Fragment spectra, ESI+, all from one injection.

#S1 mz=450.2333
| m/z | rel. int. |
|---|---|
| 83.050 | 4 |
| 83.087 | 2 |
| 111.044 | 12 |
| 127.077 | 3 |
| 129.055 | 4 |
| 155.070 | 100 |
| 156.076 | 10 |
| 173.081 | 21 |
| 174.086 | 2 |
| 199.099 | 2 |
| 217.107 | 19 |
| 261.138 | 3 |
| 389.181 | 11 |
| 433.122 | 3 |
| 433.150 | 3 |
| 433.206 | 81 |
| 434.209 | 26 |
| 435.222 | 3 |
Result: Likely 1,4,7,14,17,20-hexaoxacyclohexacosane-8,13,21,26-tetrone, O=C1CCCCC(=O)OCCOCCOC(=O)CCCCC(=O)OCCOCCO1 (C20H32O10, [M+NH4]+). (p = 0.74). Retention time: 0.3 min.
Peaks:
- 433.206 C20H33O10+ (loss of NH3)
- 389.181 C18H29O9+ (loss of C2H7NO)
- 217.107 C10H17O5+
- 173.081 C8H13O4+
- 111.044 C6H7O2+
Chance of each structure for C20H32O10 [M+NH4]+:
- 1,4,7,14,17,20-hexaoxacyclohexacosane-8,13,21,26-tetrone, O=C1CCCCC(=O)OCCOCCOC(=O)CCCCC(=O)OCCOCCO1 0.74
- other 0.26

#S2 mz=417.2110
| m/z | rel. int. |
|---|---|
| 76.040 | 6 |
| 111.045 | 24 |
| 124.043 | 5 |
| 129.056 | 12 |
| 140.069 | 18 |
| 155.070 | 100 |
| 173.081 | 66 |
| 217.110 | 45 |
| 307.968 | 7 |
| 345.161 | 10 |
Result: C20H33O9+; most likely C20H32O9 as [M+H]+. No structure assigned. (p = 0.70). Retention time: 0.3 min.
Peaks:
- 173.081 C8H13O4+
- 129.056 C6H9O3+
- 111.045 C6H7O2+
Chance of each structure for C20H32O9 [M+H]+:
- O=C1CCCCC(=O)OCCOCCOC(=O)CCCCC(=O)OCCCCO1 (in silico) 0.12
- CC1CCOC(=O)CCCCC(=O)OCCOCCOC(=O)CCCCC(=O)O1 (in silico) 0.03
- other 0.85

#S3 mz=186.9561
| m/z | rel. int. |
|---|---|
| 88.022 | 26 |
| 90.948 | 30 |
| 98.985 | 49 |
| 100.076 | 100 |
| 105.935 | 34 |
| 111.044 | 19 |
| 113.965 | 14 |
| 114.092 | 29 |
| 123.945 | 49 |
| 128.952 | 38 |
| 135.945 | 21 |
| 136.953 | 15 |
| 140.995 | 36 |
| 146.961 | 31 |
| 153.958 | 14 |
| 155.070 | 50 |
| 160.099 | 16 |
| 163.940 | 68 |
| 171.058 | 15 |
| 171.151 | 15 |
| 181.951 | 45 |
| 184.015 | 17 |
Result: Reads as inorganic or metal-containing ion. A better scan would help confirm this. (p = 0.78). Retention time: 0.3 min.

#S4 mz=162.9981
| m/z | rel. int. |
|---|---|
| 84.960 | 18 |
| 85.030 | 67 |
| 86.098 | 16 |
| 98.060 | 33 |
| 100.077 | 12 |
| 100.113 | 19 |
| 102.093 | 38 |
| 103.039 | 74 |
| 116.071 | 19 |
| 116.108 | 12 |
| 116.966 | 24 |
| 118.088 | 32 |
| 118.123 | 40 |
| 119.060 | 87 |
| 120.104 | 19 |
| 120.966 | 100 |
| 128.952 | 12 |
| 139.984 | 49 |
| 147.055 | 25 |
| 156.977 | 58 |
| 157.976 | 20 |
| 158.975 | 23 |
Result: Reads as inorganic or metal-containing ion. A better scan would help confirm this. (p = 0.71). Retention time: 0.3 min.

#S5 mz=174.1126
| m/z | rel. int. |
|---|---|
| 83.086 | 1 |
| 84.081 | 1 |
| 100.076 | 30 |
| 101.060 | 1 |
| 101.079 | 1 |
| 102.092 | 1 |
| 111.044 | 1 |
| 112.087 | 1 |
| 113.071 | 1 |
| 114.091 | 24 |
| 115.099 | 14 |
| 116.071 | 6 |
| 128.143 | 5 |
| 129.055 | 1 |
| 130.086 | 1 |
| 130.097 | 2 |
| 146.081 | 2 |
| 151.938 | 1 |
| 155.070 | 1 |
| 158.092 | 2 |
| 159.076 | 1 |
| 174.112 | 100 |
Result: C8H16NO3+; most likely C8H15NO3 as [M+H]+. No structure assigned. (p = 0.73). Retention time: 0.3 min.
Peaks:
- 174.112 C8H16NO3+ precursor
- 146.081 C6H12NO3+ (loss of C2H4)
- 116.071 C5H10NO2+ (loss of C3H6O)
- 114.091 C6H12NO+ (loss of C2H4O2)
- 111.044 C6H7O2+ (loss of C2H9NO)
- 100.076 C5H10NO+ (loss of C3H6O2)
Chance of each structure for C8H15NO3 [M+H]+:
- CC(=O)CC(C)NC(C)C(=O)O 0.13
- other 0.87

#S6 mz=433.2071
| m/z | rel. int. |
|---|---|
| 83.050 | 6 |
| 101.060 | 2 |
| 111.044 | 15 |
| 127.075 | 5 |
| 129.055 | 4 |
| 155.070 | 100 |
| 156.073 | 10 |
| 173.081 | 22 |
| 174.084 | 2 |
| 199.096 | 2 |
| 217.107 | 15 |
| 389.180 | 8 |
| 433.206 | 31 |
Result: [M+H]+ of C20H32O10; best candidate, uncertain: 1,4,7,14,17,20-hexaoxacyclohexacosane-8,13,21,26-tetrone, O=C1CCCCC(=O)OCCOCCOC(=O)CCCCC(=O)OCCOCCO1. (p = 0.67). Retention time: 0.3 min.
Peaks:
- 433.206 C20H33O10+ precursor
- 389.180 C18H29O9+ (loss of C2H4O)
- 217.107 C10H17O5+
- 173.081 C8H13O4+
- 129.055 C6H9O3+
- 127.075 C7H11O2+
- 111.044 C6H7O2+
- 83.050 C5H7O+
Chance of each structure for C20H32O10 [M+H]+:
- 1,4,7,14,17,20-hexaoxacyclohexacosane-8,13,21,26-tetrone, O=C1CCCCC(=O)OCCOCCOC(=O)CCCCC(=O)OCCOCCO1 0.67
- other 0.33

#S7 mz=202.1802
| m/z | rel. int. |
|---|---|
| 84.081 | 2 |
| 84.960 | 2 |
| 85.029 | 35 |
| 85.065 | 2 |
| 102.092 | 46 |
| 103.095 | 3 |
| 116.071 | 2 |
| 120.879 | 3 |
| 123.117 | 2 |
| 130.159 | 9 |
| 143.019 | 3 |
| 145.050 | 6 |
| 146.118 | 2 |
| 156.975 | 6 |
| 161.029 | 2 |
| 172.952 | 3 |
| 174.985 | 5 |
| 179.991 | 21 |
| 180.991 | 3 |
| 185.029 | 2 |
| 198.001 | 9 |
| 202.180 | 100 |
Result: [M+H]+ of C11H23NO2; a weak lead is 4-Hydroxy-1-(2-hydroxyethyl)-2,2,6,6-tetramethylpiperidine, CC1(C)CC(O)CC(C)(C)N1CCO or something close to it. (p = 0.56). Retention time: 0.3 min.
Peaks:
- 202.180 C11H24NO2+ precursor
- 130.159 C8H20N+ (loss of C3H4O2)
- 123.117 C9H15+ (loss of C2H9NO2)
- 116.071 C5H10NO2+ (loss of C6H14)
- 102.092 C5H12NO+ (loss of C6H12O)
- 85.065 C5H9O+ (loss of C6H15NO)
- 85.029 C4H5O2+ (loss of C7H19N)
Chance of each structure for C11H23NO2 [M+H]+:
- 4-Hydroxy-1-(2-hydroxyethyl)-2,2,6,6-tetramethylpiperidine, CC1(C)CC(O)CC(C)(C)N1CCO 0.27
- other 0.73

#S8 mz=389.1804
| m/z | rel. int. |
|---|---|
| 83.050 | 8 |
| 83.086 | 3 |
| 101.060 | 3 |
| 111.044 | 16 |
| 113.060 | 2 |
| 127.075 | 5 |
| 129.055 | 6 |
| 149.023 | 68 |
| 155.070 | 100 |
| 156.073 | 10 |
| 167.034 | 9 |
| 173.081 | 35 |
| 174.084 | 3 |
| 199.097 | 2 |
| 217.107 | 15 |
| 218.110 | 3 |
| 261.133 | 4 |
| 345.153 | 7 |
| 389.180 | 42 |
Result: [M+H]+ of C18H28O9; best candidate, uncertain: 1,4,7,14,17-pentaoxacyclotricosane-8,13,18,23-tetrone, O=C1CCCCC(=O)OCCOC(=O)CCCCC(=O)OCCOCCO1. (p = 0.65). Retention time: 0.4 min.
Peaks:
- 389.180 C18H29O9+ precursor
- 345.153 C16H25O8+ (loss of C2H4O)
- 261.133 C12H21O6+ (loss of C6H8O3)
- 217.107 C10H17O5+ (loss of C8H12O4)
- 173.081 C8H13O4+
- 167.034 C8H7O4+
- 149.023 C8H5O3+
- 129.055 C6H9O3+
- 127.075 C7H11O2+
- 111.044 C6H7O2+
- 83.050 C5H7O+
Chance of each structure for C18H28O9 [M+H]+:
- 1,4,7,14,17-pentaoxacyclotricosane-8,13,18,23-tetrone, O=C1CCCCC(=O)OCCOC(=O)CCCCC(=O)OCCOCCO1 0.65
- other 0.35

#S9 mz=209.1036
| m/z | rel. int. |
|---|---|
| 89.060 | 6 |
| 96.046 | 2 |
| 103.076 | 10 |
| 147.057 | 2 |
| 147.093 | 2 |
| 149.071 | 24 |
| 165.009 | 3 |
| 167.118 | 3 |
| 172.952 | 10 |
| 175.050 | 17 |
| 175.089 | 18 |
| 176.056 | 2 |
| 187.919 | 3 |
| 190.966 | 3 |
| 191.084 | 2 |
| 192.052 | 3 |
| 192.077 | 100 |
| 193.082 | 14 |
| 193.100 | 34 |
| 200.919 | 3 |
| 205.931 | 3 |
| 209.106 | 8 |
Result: Composition C9H13N4O2+; not identified further. A better scan would help confirm this. (p = 0.98). Retention time: 0.4 min.
Peaks:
- 209.106 C9H13N4O2+ precursor
- 192.077 C9H10N3O2+ (loss of NH3)
- 149.071 C8H9N2O+ (loss of CH4N2O)
- 103.076 C5H11O2+ (loss of C4H2N4)
Chance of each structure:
- [3-(carbamoylamino)-4-methylphenyl]urea, Cc1ccc(NC(N)=O)cc1NC(N)=O as [M+H]+ 0.17
- [3-(carbamoylamino)-2-methylphenyl]urea, Cc1c(NC(N)=O)cccc1NC(N)=O as [M+H]+ 0.05
- (3-isocyanato-4-methylphenyl)urea, Cc1ccc(NC(N)=O)cc1N=C=O as [M+NH4]+ 0.05
- other 0.73

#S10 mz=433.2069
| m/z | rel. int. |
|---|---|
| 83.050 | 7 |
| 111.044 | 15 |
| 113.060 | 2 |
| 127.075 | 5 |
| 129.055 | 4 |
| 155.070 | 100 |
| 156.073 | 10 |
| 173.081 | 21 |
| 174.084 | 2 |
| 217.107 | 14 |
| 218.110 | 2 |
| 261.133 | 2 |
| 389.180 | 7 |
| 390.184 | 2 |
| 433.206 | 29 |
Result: [M+H]+ of C20H32O10; best candidate, uncertain: 1,4,7,14,17,20-hexaoxacyclohexacosane-8,13,21,26-tetrone, O=C1CCCCC(=O)OCCOCCOC(=O)CCCCC(=O)OCCOCCO1. (p = 0.67). Retention time: 0.4 min.
Peaks:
- 433.206 C20H33O10+ precursor
- 389.180 C18H29O9+ (loss of C2H4O)
- 217.107 C10H17O5+
- 173.081 C8H13O4+
- 129.055 C6H9O3+
- 127.075 C7H11O2+
- 111.044 C6H7O2+
- 83.050 C5H7O+
Chance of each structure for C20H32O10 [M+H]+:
- 1,4,7,14,17,20-hexaoxacyclohexacosane-8,13,21,26-tetrone, O=C1CCCCC(=O)OCCOCCOC(=O)CCCCC(=O)OCCOCCO1 0.67
- other 0.33

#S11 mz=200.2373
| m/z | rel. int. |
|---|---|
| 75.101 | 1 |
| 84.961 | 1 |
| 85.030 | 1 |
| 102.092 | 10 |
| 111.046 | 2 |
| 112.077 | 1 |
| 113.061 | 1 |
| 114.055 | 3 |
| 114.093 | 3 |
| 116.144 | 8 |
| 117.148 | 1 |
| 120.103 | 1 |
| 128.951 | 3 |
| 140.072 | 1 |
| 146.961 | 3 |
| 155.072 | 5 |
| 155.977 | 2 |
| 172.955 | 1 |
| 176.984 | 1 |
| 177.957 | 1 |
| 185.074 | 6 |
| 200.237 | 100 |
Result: Tentative composition C13H30N+. Retention time: 0.5 min.

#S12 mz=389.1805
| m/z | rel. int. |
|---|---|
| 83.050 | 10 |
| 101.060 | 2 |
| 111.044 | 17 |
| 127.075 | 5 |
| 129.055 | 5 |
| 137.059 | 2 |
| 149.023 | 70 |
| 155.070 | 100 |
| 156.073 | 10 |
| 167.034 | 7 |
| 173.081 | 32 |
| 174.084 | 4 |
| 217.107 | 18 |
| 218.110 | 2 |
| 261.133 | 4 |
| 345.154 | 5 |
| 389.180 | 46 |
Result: [M+H]+ of C18H28O9; best candidate, uncertain: 1,4,7,14,17-pentaoxacyclotricosane-8,13,18,23-tetrone, O=C1CCCCC(=O)OCCOC(=O)CCCCC(=O)OCCOCCO1. (p = 0.65). Retention time: 0.5 min.
Peaks:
- 389.180 C18H29O9+ precursor
- 345.154 C16H25O8+ (loss of C2H4O)
- 261.133 C12H21O6+ (loss of C6H8O3)
- 217.107 C10H17O5+ (loss of C8H12O4)
- 173.081 C8H13O4+
- 167.034 C8H7O4+
- 149.023 C8H5O3+
- 129.055 C6H9O3+
- 127.075 C7H11O2+
- 111.044 C6H7O2+
- 83.050 C5H7O+
Chance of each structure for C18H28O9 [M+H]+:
- 1,4,7,14,17-pentaoxacyclotricosane-8,13,18,23-tetrone, O=C1CCCCC(=O)OCCOC(=O)CCCCC(=O)OCCOCCO1 0.65
- other 0.35

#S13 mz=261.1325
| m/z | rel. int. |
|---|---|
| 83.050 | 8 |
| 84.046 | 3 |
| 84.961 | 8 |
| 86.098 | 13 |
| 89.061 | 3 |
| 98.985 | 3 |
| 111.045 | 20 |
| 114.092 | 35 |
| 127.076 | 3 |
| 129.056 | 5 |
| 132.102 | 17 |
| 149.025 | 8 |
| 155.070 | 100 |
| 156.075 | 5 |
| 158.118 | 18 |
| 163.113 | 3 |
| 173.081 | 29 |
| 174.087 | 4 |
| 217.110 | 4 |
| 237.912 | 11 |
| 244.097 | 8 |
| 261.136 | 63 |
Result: Probably not a sample metabolite as such: magnesium adduct ion, MgC12H19N3O2+. (p = 0.65). Retention time: 0.5 min.

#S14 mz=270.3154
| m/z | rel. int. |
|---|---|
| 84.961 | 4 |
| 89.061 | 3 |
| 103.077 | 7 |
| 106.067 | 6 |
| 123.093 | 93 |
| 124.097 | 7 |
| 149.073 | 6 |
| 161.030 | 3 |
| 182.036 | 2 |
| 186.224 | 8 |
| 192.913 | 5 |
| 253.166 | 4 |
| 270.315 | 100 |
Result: Composition C18H40N+; not identified further. A better scan would help confirm this. Retention time: 0.5 min.

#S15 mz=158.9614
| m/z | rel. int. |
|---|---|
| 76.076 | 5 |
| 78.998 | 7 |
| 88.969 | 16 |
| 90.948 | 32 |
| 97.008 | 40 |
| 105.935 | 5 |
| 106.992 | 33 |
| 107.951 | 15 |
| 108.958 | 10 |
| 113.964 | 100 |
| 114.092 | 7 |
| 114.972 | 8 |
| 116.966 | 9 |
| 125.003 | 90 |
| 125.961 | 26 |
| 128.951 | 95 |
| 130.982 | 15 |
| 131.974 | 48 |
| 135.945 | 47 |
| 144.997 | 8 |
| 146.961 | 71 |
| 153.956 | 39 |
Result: Reads as inorganic or metal-containing ion. (p = 0.80). Retention time: 0.5 min.

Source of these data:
Sample origin: Homo sapiens
Instrument: Q Exactive
Preparation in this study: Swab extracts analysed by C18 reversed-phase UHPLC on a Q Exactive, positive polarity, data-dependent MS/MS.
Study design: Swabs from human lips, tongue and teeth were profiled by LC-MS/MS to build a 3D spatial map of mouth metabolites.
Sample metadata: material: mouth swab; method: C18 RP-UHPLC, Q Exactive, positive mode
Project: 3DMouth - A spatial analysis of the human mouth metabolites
